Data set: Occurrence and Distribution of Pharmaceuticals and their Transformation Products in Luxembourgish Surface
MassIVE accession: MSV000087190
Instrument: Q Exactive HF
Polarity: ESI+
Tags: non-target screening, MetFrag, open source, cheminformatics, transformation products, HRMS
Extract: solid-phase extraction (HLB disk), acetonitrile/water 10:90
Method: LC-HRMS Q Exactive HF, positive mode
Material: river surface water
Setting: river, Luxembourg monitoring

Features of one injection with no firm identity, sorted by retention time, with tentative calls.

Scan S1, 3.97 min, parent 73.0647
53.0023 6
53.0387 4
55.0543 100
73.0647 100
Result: C4H9O+; most likely C4H8O as [M+H]+. No structure assigned. Class: Organooxygen compounds.
Peaks: 55.0543 = C4H7+ (H2O lost) | 73.0647 = C4H9O+ precursor
Possible structures for C4H8O [M+H]+ (probability): Butanone, CCC(C)=O (0.47) | 2-methylpropanal, CC(C)C=O (0.11) | other (0.42)

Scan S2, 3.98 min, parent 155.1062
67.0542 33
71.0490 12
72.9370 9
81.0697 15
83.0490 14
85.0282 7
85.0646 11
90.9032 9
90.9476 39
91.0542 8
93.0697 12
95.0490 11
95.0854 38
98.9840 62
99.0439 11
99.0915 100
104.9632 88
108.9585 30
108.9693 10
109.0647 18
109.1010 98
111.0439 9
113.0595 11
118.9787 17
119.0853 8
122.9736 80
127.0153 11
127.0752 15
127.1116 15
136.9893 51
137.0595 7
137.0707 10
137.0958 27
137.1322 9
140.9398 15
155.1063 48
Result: C9H15O2+; most likely C9H14O2 as [M+H]+. No structure assigned.

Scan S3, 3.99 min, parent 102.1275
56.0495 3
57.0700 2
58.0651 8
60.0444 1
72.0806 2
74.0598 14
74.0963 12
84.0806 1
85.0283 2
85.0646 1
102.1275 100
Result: Ion formula C6H16N+; adduct and structure open. Class: Organonitrogen compounds.
Peaks: 57.0700 = C4H9+ (C2H7N lost) | 58.0651 = C3H8N+ (C3H8 lost) | 72.0806 = C4H10N+ (C2H6 lost) | 74.0963 = C4H12N+ (C2H4 lost) | 102.1275 = C6H16N+ precursor

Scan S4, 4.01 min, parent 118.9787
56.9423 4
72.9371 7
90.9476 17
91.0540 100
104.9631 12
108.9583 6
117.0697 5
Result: Losses from the precursor: C2H4 to 90.9476. No formula scored well. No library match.

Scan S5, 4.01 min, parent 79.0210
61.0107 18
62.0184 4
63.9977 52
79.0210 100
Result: Dimethyl sulfoxide, C[S+](C)[O-]; C2H6OS, [M+H]+. No standard was run.
Peaks: 61.0107 = C2H5S+ (H2O lost) | 79.0210 = C2H7OS+ precursor
Possible structures for C2H6OS [M+H]+ (probability): Dimethyl sulfoxide, C[S+](C)[O-] (0.90) | other (0.10)

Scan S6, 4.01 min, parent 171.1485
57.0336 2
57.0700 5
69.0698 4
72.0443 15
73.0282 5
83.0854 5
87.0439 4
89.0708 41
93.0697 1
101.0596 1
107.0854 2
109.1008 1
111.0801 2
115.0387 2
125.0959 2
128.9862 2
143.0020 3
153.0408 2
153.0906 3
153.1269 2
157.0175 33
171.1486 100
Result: [M+H]+ of C9H18N2O; a weak lead is 3-Cyclohexyl-1,1-dimethylurea, CN(C)C(=O)NC1CCCCC1 or something close to it.
Peaks: 57.0336 = C3H5O+ | 57.0700 = C4H9+ | 69.0698 = C5H9+ | 72.0443 = C3H6NO+ (C6H13N lost) | 83.0854 = C6H11+ (C3H8N2O lost) | 89.0708 = C3H9N2O+ (C6H10 lost) | 107.0854 = C8H11+ (CH8N2O lost) | 111.0801 = C7H11O+ (C2H8N2 lost) | 125.0959 = C8H13O+ (CH6N2 lost) | 171.1486 = C9H19N2O+ precursor
Possible structures for C9H18N2O [M+H]+ (probability): 3-Cyclohexyl-1,1-dimethylurea, CN(C)C(=O)NC1CCCCC1 (0.29) | other (0.71)

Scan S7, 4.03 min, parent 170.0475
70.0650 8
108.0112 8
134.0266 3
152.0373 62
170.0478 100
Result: Tentatively 2-(2-hydroxyethylamino)ethanesulfonic acid, O=S(=O)(O)CCNCCO (C4H11NO4S, [M+H]+). Class: Organic sulfonic acids and derivatives.
Peaks: 70.0650 = C4H8N+ (H4O4S lost) | 108.0112 = C2H6NO2S+ (C2H6O2 lost) | 134.0266 = C4H8NO2S+ (2 H2O lost) | 152.0373 = C4H10NO3S+ (H2O lost) | 170.0478 = C4H12NO4S+ precursor
Possible structures for C4H11NO4S [M+H]+ (probability): 2-(2-hydroxyethylamino)ethanesulfonic acid, O=S(=O)(O)CCNCCO (0.58) | other (0.42)

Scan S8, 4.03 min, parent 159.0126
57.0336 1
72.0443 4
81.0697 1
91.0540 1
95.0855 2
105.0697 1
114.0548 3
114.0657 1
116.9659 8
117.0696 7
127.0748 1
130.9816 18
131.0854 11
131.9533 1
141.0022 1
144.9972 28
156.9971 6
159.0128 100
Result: Reads as inorganic or metal-containing ion. This scan alone may not settle the call.

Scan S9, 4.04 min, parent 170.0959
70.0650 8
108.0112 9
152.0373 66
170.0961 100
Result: Reads as calcium adduct ion (CaC6H16N3+).

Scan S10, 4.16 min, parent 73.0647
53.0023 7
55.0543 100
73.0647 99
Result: C4H9O+; most likely C4H8O as [M+H]+. No structure assigned. Class: Organooxygen compounds.
Peaks: 55.0543 = C4H7+ (H2O lost) | 73.0647 = C4H9O+ precursor
Possible structures for C4H8O [M+H]+ (probability): Butanone, CCC(C)=O (0.47) | 2-methylpropanal, CC(C)C=O (0.11) | other (0.42)

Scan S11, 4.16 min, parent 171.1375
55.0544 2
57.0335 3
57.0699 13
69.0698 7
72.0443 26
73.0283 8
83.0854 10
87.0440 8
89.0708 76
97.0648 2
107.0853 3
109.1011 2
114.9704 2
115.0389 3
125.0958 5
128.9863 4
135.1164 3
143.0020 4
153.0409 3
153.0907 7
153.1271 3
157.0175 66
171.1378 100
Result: C10H19O2+; most likely C10H18O2 as [M+H]+. No structure assigned.

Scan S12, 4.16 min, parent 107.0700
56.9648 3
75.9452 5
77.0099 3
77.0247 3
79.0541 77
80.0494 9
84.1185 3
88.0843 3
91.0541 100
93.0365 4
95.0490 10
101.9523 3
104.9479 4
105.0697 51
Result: Ion formula probably C4H11O3+. This spectrum alone may not be enough to confirm it. Some main peaks are unassigned, so the spectrum may be mixed.

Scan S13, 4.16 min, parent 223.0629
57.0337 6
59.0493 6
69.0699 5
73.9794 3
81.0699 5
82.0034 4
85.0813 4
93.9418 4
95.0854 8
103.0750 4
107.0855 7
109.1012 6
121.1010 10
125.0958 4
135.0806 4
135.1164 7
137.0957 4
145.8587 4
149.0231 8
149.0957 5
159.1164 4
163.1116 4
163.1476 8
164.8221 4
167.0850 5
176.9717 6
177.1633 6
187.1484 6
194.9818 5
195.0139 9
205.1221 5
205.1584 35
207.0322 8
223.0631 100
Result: Small ions: 135.0806 C9H11O+, 125.0958 C8H13O+, 107.0855 C8H11+, 103.0750 C5H11O2+, 95.0854 C7H11+, 81.0699 C6H9+, 69.0699 C5H9+, 59.0493 C3H7O+, 57.0337 C3H5O+. No formula scored well. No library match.

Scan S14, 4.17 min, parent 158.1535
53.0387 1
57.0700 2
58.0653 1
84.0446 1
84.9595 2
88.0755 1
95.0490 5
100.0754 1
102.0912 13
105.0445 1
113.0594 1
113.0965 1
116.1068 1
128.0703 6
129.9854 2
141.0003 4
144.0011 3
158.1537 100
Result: Ion formula probably C9H20NO+.

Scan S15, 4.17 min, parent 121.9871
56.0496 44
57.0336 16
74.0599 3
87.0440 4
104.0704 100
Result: No formula scored well. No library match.

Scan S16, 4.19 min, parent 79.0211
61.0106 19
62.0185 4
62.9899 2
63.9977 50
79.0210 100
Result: Dimethyl sulfoxide, C[S+](C)[O-]; C2H6OS, [M+H]+. No standard was run.
Peaks: 61.0106 = C2H5S+ (H2O lost) | 79.0210 = C2H7OS+ precursor
Possible structures for C2H6OS [M+H]+ (probability): Dimethyl sulfoxide, C[S+](C)[O-] (0.90) | other (0.10)
